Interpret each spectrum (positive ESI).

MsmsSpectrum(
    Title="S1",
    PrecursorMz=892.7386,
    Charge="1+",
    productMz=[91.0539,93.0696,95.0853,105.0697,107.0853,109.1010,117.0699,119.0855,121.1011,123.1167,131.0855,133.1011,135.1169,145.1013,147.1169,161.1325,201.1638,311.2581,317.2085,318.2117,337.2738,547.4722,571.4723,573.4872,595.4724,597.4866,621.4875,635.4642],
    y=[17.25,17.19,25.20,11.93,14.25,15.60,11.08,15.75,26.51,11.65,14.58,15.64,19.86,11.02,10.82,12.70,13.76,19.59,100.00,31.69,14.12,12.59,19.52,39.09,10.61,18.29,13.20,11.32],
    ann=["C7H7+","C7H9+","C7H11+","C8H9+","C8H11+","C8H13+","C9H9+","C9H11+","C9H13+","C9H15+","C10H11+","C10H13+","C10H15+","C11H13+","C11H15+","C12H17+","C15H21+","C19H35O3+","","","C21H37O3+","C35H63O4+","C37H63O4+","C37H65O4+","C39H63O4+","C39H65O4+","C41H65O4+","C41H63O5+"]
)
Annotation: Composition C57H98NO6+; not identified further. Likely class: Glycerolipids. tR 26.3 min.

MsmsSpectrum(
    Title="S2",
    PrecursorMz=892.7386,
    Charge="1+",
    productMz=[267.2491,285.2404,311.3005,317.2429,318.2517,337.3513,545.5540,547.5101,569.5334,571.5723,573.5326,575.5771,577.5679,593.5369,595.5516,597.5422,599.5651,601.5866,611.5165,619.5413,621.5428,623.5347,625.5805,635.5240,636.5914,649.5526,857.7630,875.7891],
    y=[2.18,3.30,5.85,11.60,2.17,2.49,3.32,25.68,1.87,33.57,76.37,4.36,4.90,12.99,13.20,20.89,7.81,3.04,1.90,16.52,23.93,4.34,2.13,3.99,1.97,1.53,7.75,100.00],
    ann=["","","","","","","","","","","","C39H75O2+","C42H73+","","","C37H73O5+","","","","C43H71O2+","C39H73O5+","","","","","","",""]
)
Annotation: Ion formula probably C57H98NO6+. tR 26.3 min.

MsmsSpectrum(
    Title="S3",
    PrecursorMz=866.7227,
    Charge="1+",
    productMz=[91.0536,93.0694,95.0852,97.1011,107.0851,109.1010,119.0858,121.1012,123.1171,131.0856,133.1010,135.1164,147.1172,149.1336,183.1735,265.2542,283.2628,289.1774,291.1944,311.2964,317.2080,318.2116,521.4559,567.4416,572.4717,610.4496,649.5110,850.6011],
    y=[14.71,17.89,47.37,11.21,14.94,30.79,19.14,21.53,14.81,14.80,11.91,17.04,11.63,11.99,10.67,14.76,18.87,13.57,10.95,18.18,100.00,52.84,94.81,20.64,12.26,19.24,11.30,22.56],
    ann=["C7H7+","C7H9+","C7H11+","C7H13+","C8H11+","C8H13+","C9H11+","C9H13+","C9H15+","C10H11+","C10H13+","C10H15+","C11H15+","","C12H23O+","","C18H35O2+","","C18H27O3+","","","","C33H61O4+","C37H59O4+","","","",""]
)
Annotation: Composition C55H96NO6+; not identified further. tR 26.3 min.

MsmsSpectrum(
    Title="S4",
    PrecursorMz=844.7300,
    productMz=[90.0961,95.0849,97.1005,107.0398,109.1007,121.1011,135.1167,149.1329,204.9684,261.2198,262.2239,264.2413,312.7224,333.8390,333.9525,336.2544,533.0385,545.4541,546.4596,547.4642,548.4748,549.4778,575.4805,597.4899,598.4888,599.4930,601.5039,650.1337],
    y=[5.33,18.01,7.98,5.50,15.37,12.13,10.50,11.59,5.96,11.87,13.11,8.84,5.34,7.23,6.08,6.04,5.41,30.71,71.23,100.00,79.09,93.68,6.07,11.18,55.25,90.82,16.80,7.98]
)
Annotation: Ion formula probably C53H96NO6+. What was isolated is the M+2 isotope of that ion. tR 26.4 min.

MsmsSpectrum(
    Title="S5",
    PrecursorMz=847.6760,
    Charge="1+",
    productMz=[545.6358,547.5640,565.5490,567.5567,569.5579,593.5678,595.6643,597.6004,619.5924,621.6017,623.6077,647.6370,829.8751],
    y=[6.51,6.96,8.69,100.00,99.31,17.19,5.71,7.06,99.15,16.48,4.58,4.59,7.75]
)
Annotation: Composition C53H92NaO6+; not identified further. A better scan would help confirm this. tR 26.4 min.

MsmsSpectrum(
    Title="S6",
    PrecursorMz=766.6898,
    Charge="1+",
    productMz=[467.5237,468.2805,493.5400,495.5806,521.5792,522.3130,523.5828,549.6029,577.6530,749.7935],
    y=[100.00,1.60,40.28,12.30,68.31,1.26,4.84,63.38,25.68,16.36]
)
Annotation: Ion formula probably C47H92NO6+. tR 26.6 min.

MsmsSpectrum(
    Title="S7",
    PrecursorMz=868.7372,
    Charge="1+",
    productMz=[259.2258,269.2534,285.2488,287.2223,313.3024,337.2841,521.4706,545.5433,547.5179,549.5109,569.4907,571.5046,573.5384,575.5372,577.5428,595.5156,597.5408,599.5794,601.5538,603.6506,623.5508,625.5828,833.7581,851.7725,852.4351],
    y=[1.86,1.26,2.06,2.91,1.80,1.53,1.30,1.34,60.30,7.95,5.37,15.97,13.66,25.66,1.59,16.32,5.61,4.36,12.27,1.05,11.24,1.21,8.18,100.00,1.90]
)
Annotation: Composition C55H98NO6+; not identified further. A better scan would help confirm this. tR 26.7 min.

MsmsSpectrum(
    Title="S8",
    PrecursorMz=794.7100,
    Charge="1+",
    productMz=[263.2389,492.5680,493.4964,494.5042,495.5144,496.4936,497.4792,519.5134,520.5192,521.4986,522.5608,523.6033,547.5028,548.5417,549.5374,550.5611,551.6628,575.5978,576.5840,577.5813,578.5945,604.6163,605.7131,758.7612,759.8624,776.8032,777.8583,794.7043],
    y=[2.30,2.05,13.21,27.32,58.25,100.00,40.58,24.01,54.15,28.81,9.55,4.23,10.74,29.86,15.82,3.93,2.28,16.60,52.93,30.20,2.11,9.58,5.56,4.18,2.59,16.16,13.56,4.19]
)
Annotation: Ion formula probably C49H94NO6+. What was isolated is the M+2 isotope of that ion. tR 26.7 min.

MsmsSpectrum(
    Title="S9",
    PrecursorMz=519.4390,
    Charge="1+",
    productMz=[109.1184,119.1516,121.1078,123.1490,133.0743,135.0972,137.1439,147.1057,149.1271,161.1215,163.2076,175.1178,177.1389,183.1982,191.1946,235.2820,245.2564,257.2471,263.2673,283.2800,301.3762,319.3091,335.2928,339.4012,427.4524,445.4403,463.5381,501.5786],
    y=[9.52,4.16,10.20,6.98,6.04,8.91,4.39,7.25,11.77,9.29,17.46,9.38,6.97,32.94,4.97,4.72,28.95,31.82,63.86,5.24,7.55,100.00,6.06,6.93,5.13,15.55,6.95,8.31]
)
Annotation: Composition C33H59O4+; not identified further. A better scan would help confirm this. tR 26.8 min.

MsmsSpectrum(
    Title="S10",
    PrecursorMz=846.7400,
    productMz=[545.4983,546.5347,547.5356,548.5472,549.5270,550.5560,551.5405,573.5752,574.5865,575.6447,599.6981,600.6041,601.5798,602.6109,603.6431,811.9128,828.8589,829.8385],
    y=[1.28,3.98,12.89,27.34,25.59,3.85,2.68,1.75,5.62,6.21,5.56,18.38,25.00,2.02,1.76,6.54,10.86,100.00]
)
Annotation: Ion formula probably C53H98NO6+. What was isolated is the M+2 isotope of that ion. tR 26.8 min.

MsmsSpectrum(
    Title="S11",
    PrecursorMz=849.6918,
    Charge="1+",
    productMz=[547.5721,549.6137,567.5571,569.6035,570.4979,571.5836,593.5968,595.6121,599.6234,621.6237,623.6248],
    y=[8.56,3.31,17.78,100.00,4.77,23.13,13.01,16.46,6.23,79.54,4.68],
    ann=["","","","C41H77+","","","","","","",""]
)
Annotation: Ion formula probably C53H94NaO6+. tR 26.8 min.

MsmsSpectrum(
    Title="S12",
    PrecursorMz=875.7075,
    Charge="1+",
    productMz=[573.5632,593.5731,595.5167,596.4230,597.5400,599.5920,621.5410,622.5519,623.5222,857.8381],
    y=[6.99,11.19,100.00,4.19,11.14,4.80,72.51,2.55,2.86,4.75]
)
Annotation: Composition C55H96NaO6+; not identified further. A better scan would help confirm this. tR 26.9 min.

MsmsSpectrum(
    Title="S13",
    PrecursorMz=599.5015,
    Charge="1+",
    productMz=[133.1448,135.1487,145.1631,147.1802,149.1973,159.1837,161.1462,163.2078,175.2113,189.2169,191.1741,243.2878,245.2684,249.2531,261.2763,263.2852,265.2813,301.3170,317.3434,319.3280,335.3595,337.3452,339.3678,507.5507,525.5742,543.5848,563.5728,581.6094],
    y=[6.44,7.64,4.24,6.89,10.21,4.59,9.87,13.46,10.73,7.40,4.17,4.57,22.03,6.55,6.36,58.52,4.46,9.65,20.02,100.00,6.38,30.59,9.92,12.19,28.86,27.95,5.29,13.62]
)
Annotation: Ion formula probably C39H67O4+. Some main peaks are unassigned, so the spectrum may be mixed. tR 26.9 min.

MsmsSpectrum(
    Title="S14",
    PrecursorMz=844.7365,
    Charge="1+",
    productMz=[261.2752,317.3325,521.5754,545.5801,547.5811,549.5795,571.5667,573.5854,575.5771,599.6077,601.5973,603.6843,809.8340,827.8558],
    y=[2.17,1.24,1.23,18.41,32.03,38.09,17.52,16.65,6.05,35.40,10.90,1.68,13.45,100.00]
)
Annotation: Ion formula probably C53H98NO6+. A better scan would help confirm this. tR 26.9 min.

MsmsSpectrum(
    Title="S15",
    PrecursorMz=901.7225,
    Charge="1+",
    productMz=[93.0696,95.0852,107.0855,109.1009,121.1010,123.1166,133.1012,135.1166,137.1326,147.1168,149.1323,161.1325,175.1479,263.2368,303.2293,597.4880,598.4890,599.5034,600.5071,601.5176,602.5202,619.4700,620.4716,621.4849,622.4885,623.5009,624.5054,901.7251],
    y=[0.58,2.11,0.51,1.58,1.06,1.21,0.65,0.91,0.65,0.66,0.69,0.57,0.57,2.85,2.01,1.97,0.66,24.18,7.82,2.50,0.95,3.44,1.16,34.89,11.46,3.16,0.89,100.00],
    ann=["","C7H11+","","C8H13+","","","","","","","","","","C18H31O+","C18H32NaO2+","C39H65O4+","","C39H67O4+","","","","","","","","","","C57H98NaO6+ precursor"]
)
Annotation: Ion formula probably C57H98NaO6+. tR 26.9 min.

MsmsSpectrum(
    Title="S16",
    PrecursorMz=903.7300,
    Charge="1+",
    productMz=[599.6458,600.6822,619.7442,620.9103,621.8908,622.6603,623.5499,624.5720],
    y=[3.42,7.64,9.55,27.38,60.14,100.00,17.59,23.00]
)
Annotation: Ion formula probably C57H98NaO6+. tR 26.9 min.

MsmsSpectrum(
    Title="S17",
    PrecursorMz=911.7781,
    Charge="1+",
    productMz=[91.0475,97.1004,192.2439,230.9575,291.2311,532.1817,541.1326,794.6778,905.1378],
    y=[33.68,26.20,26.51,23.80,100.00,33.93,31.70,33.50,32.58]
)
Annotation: Ion formula probably C57H103N2O6+. This ion alone may not settle the call. tR 27.0 min.

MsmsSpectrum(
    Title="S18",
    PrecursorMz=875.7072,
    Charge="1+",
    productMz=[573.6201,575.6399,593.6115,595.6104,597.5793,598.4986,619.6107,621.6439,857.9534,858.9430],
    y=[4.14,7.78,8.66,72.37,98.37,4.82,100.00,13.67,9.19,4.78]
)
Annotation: Composition C55H96NaO6+; not identified further. A better scan would help confirm this. tR 27.0 min.

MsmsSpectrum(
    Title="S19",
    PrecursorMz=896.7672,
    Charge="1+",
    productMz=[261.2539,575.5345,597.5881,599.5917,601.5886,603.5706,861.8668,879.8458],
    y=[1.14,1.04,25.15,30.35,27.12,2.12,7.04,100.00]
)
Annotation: Ion formula probably C57H102NO6+. Some main peaks are unassigned, so the spectrum may be mixed. tR 27.0 min.

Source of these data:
Mass spectrometer: LTQ Velos ETD
Sample: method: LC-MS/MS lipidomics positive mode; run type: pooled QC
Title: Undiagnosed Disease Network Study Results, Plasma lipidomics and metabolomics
